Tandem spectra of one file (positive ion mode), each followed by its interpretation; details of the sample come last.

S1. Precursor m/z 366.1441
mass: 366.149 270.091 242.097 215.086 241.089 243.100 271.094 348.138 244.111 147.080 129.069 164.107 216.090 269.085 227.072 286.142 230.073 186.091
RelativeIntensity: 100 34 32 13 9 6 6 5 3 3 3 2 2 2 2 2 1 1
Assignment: Ranked ion formulas (unconfirmed): C20H20N3O4+ (95% of fragment height); C17H24N3O4S+ (100% of fragment height). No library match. Observed at 469 s.

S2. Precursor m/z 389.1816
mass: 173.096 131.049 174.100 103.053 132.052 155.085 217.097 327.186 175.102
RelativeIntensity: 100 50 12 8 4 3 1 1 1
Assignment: Ranked ion formulas (unconfirmed): C24H25N2O3+ (96% of fragment height). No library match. Observed at 463 s.

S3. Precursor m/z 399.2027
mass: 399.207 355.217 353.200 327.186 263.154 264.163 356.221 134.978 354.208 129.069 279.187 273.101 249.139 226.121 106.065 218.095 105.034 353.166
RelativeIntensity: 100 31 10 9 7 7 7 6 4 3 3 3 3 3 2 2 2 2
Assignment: Neutral losses: CH2O2 to 353.200. Ranked ion formulas (unconfirmed): C26H27N2O2+ (85% of fragment height); C18H31N4O4S+ (94% of fragment height). If right, neutral C26H26N2O2, [M+H]+. Under C26H27N2O2+: assigned ions: 355.217 C25H27N2+, 353.200 C25H25N2+, 353.166 C24H21N2O+, 327.186 C23H23N2+, 279.187 C19H23N2+, 273.101 C18H13N2O+, 263.154 C18H19N2+, 249.139 C17H17N2+, 226.121 C15H16NO+, 218.095 C16H12N+, 106.065 C7H8N+, 105.034 C7H5O+. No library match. Observed at 466 s.

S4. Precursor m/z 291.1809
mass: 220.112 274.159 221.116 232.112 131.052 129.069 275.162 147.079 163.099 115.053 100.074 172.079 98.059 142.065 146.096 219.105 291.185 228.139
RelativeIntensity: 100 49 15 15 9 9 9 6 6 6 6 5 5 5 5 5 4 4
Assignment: Ranked ion formulas (unconfirmed): C20H23N2+ (63% of fragment height). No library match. Observed at 455 s.

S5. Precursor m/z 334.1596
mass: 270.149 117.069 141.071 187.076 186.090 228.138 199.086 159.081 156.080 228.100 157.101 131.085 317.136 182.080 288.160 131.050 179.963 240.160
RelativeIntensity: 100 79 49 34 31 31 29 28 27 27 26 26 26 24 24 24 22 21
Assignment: Best ion formula, uncertain: C18H24NO5+. Estimated probability 0.53. Observed at 462 s.
Peaks: 117.069: C9H9+; 131.050: C9H7O+; 131.085: C10H11+; 141.071: C11H9+; 156.080: C11H10N+; 157.101: C12H13+; 159.081: C11H11O+; 182.080: C9H12NO3+; 186.090: C12H12NO+; 187.076: C12H11O2+; 228.100: C14H14NO2+; 228.138: C15H18NO+; 270.149: C17H20NO2+ loss of CH2O2 + H2O; 288.160: C17H22NO3+ loss of CH2O2; 317.136: C18H21O5+ loss of NH3

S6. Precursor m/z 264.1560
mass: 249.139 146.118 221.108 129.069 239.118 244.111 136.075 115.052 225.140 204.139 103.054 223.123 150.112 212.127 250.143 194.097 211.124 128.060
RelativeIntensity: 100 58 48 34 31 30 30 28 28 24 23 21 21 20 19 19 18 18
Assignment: Composition C15H22NO3+; not identified further. This scan alone may not settle the call. Much of the strong signal is not assigned to this ion. Observed at 472 s.

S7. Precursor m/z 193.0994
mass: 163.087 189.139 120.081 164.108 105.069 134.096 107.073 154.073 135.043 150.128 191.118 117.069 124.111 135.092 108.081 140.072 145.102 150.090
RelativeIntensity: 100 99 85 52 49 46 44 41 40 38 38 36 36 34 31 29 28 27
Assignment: Low-mass fragments fit 108.081 C7H10N+. No confident formula. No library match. Observed at 472 s.

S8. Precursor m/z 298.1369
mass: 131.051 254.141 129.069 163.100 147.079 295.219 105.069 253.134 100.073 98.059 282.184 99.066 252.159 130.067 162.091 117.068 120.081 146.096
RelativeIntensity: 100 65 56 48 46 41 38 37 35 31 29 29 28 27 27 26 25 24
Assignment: Best ion formula, uncertain: C16H21NNaO3+. This ion alone may not settle the call. Estimated probability 0.72. Observed at 461 s.
Peaks: 98.059: C5H8NO+; 105.069: C8H9+; 120.081: C8H10N+; 146.096: C10H12N+; 147.079: C10H11O+; 162.091: C10H12NO+

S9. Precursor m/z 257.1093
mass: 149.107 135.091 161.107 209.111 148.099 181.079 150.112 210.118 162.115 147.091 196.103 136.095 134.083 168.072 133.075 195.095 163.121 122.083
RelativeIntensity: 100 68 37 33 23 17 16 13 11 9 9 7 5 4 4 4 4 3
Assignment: Ranked ion formulas (unconfirmed): C15H17N2S+ (89% of fragment height). If right, neutral C15H16N2S, [M+H]+. Under C15H17N2S+: peaks explained: 181.079 C9H13N2S+, 161.107 C10H13N2+, 149.107 C9H13N2+, 147.091 C9H11N2+, 135.091 C8H11N2+, 133.075 C8H9N2+. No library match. Observed at 474 s.

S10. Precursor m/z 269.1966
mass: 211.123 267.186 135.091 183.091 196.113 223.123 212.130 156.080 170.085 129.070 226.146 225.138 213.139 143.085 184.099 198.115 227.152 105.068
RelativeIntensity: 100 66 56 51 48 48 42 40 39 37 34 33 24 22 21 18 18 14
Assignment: Ranked ion formulas (unconfirmed): C18H25N2+ (86% of fragment height). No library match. Observed at 440 s.

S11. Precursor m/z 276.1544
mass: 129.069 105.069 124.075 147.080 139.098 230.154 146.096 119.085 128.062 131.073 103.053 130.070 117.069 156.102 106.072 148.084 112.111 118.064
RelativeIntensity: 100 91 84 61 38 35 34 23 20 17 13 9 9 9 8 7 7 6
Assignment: C16H22NO3+; most likely C16H21NO3 as [M+H]+. No structure assigned. Estimated probability 0.75. Observed at 479 s.
Peaks: 103.053: C8H7+; 105.069: C8H9+; 112.111: C7H14N+; 117.069: C9H9+; 118.064: C8H8N+; 119.085: C9H11+; 124.075: C7H10NO+; 146.096: C10H12N+; 147.080: C10H11O+; 156.102: C8H14NO2+; 230.154: C15H20NO+ loss of CH2O2

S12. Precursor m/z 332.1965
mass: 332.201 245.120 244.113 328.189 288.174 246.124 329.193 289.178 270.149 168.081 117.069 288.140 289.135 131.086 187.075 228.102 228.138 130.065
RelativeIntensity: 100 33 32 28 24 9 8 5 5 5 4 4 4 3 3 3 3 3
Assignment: Reads as metal adduct ion. Estimated probability 0.58. Observed at 439 s.

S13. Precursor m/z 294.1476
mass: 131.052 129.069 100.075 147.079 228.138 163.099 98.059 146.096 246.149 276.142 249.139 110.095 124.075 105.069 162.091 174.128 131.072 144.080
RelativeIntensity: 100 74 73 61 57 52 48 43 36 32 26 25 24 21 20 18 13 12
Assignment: Ranked ion formulas (unconfirmed): C16H24NO2S+ (96% of fragment height). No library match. Observed at 439 s.

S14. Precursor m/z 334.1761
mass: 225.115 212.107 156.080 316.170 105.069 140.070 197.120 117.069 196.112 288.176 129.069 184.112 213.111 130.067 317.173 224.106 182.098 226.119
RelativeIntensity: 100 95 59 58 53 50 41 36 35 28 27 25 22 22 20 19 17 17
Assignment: Ranked ion formulas (unconfirmed): C22H24NO2+ (85% of fragment height). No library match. Observed at 455 s.

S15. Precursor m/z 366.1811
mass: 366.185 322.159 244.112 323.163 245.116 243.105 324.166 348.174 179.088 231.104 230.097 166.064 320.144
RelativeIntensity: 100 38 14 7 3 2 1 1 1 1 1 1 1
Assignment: Ranked ion formulas (unconfirmed): C26H24NO+ (91% of fragment height); C18H28N3O3S+ (95% of fragment height). If right, neutral C26H23NO, [M+H]+. Under C26H24NO+: fragments: 322.159 C24H20N+, 244.112 C18H14N+. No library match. Observed at 449 s.

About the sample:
Organism: Photorhabdus or Xenorhabdus
Mass spectrometer: impact
Preparation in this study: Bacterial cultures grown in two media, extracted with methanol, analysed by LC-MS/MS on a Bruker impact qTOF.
Extract: methanol
Method: Bruker impact qTOF LC-MS/MS
Material: bacterial culture extract
Study: PhotoXeno Thai screen
